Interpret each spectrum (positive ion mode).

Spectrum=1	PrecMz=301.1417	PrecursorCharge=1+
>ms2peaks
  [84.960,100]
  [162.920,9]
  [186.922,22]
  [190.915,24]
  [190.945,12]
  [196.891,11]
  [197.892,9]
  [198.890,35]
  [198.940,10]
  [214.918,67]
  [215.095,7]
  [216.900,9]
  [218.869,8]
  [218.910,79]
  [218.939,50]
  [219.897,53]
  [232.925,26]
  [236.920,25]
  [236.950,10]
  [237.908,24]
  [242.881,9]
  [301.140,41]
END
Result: Tentative composition C16H22NaO4+. Another ion of the same compound would help confirm this. Much of the strong signal is not assigned to this ion. Observed at 1.0 min.

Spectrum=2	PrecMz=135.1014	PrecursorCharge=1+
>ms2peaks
  [55.946,3]
  [56.965,8]
  [60.986,5]
  [70.942,4]
  [72.937,3]
  [73.065,100] C4H9O+ (loss of C2H6O2)
  [74.068,4]
  [78.997,14]
  [89.060,23] C4H9O2+ (loss of C2H6O)
  [97.008,3]
  [99.935,16]
  [107.049,3]
  [117.945,4]
END
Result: C6H15O3+; most likely C6H14O3 as [M+H]+. No structure assigned. Class: Organooxygen compounds. A better scan would help confirm this. Observed at 1.1 min.
Candidates for C6H14O3 [M+H]+, with the chance of each: 2-(2-Ethoxyethoxy)ethanol, CCOCCOCCO (42%); not listed (58%)

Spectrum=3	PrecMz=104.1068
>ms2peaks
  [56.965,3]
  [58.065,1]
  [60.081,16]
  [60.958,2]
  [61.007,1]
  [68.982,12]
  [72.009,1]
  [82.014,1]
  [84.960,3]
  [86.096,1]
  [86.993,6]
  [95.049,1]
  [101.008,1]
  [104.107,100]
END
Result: Best structure, with high confidence: Choline, C[N+](C)(C)CCO (C5H14NO, [M]+). Observed at 1.0 min.

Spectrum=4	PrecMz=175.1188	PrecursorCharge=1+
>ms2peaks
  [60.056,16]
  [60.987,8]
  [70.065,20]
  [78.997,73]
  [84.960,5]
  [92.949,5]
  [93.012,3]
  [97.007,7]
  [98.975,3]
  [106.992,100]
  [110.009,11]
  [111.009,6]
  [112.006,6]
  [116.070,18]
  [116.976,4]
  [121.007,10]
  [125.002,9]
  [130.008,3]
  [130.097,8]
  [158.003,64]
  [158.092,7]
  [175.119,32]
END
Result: Composition C6H15N4O2+; not identified further. Much of the strong signal is not assigned to this ion. Observed at 1.0 min.

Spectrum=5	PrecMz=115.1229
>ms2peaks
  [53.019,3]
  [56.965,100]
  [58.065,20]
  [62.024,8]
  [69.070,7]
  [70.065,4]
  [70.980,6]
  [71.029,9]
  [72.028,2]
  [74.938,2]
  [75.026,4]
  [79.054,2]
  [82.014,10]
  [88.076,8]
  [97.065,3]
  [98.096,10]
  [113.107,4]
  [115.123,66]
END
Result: C6H15N2+; most likely C6H14N2 as [M+H]+. No structure assigned. Observed at 1.0 min.

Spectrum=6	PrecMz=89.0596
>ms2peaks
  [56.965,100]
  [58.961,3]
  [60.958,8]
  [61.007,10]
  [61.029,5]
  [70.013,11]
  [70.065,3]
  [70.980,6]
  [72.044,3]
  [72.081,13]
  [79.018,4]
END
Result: C4H9O2+; most likely C4H8O2 as [M+H]+. No structure assigned. Much of the strong signal is not assigned to this ion. Observed at 1.0 min.

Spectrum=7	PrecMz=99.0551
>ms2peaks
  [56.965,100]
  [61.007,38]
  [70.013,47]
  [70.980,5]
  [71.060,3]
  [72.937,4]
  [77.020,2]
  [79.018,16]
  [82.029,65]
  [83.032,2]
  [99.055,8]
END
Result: C4H7N2O+; most likely C4H6N2O as [M+H]+. No structure assigned. Much of the strong signal is not assigned to this ion. Observed at 1.0 min.

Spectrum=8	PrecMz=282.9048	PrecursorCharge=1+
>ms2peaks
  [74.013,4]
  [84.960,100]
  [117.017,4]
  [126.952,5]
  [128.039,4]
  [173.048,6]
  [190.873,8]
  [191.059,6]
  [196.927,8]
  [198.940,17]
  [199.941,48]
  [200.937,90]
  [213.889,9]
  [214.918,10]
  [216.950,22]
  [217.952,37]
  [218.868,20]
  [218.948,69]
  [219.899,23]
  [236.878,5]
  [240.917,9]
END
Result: Likely inorganic or metal-containing ion. Observed at 1.0 min.

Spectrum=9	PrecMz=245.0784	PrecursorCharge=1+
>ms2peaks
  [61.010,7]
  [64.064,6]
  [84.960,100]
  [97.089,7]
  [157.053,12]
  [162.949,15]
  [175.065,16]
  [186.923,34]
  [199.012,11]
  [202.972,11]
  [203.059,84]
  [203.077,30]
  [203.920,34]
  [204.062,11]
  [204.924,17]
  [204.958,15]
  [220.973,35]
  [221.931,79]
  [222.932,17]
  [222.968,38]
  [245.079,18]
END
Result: Composition C12H14NaO4+; not identified further. Another ion of the same compound would help confirm this. Much of the strong signal is not assigned to this ion. Observed at 1.0 min.

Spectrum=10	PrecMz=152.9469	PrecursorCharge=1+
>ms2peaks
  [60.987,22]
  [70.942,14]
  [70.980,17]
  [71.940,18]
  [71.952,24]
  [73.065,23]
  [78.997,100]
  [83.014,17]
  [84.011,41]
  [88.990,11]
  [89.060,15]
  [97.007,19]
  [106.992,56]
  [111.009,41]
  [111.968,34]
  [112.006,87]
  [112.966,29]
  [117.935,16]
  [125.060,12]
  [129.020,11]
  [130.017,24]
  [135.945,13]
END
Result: No confident formula. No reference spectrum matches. Observed at 1.0 min.

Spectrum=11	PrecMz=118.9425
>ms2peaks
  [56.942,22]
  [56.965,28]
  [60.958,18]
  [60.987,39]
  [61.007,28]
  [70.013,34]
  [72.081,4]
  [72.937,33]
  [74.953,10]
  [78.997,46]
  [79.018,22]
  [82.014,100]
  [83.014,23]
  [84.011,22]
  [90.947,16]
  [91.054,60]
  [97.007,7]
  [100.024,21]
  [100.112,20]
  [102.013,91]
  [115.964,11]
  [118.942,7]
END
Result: Likely iron adduct ion: FeC2H2NNa+. A better scan would help confirm this. Observed at 1.0 min.

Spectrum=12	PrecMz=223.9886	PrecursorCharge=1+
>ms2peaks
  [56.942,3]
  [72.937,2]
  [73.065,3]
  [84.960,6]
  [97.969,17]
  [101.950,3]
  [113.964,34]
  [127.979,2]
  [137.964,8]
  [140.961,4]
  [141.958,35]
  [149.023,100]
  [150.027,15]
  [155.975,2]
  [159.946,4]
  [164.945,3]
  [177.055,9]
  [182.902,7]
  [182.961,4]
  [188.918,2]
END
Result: Likely inorganic or metal-containing ion. Observed at 1.0 min.

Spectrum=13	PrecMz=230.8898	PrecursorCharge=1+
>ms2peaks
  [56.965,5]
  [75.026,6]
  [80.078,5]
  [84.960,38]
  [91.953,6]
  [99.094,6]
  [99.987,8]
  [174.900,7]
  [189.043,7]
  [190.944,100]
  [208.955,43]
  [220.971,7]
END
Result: Likely inorganic or metal-containing ion. Observed at 1.1 min.

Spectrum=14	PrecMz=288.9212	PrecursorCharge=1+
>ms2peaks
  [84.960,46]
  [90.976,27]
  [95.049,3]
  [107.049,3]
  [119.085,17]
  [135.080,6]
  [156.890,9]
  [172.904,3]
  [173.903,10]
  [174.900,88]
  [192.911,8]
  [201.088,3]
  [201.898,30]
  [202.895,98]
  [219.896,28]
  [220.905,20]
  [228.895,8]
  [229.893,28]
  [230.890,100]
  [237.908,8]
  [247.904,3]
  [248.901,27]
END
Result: Likely inorganic or metal-containing ion. Observed at 1.0 min.

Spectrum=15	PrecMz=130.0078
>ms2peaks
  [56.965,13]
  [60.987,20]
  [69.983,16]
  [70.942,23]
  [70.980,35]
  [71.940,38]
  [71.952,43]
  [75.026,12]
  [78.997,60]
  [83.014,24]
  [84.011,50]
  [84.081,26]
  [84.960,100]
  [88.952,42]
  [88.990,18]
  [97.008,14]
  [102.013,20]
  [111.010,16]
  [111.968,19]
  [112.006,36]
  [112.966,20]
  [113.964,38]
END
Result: Neutral losses: CO to 102.013. No confident formula. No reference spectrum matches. Observed at 1.0 min.

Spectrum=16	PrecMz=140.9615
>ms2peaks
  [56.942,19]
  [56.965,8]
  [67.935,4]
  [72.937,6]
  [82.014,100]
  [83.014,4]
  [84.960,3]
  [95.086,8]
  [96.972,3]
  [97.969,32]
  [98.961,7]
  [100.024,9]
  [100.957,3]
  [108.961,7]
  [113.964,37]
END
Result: Likely inorganic or metal-containing ion. Observed at 1.0 min.

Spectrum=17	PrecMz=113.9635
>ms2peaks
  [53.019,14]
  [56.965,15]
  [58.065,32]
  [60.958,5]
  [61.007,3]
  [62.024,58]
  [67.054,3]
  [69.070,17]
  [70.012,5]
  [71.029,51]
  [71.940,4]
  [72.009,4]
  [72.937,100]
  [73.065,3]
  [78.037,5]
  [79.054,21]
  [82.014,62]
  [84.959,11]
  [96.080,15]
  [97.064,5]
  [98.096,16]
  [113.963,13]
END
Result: No confident formula. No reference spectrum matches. Observed at 1.0 min.

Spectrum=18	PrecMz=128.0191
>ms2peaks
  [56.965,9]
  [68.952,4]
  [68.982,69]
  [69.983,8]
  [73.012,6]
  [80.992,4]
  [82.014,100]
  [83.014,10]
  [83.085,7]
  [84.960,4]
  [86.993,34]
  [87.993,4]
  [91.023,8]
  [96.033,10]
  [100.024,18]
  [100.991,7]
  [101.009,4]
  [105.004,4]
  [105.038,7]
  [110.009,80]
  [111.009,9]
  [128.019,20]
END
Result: Likely magnesium adduct ion: MgC3H6NO3+. Observed at 1.0 min.

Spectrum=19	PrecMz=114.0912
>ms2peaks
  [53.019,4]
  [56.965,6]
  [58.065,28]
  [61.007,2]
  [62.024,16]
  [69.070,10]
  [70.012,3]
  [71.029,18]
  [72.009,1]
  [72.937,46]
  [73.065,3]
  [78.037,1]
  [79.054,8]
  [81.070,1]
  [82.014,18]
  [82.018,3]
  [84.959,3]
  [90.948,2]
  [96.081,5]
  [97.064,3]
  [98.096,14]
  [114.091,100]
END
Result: C6H12NO+; most likely C6H11NO as [M+H]+. No structure assigned. Observed at 1.0 min.

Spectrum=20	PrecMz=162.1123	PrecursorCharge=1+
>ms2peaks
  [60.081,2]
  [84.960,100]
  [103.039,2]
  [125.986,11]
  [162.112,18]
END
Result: Composition C7H16NO3+; not identified further. Much of the strong signal is not assigned to this ion. Observed at 1.0 min.

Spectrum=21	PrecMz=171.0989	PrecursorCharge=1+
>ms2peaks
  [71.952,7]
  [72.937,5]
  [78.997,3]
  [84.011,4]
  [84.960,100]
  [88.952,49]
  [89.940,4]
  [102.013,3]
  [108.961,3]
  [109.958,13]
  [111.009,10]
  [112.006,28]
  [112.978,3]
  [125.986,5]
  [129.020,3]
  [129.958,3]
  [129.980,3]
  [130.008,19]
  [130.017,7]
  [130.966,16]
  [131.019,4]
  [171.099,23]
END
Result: Tentative composition C7H16NaO3+. Another ion of the same compound would help confirm this. Much of the strong signal is not assigned to this ion. Observed at 1.0 min.

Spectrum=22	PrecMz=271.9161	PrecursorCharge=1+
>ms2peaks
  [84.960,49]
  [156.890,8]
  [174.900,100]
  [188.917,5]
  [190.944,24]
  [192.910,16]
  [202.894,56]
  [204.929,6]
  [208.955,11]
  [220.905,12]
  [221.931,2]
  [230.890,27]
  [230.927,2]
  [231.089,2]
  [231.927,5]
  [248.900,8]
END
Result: Likely inorganic or metal-containing ion. Observed at 1.0 min.

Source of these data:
Organisms in the study include: Aspergillaceae sp., Meruliaceae sp.
MS platform: Q Exactive Plus
Material: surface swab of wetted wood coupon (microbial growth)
Extract: ethanol swab extract
Method: reverse phase LC-MS/MS, Q Exactive Plus
Dataset: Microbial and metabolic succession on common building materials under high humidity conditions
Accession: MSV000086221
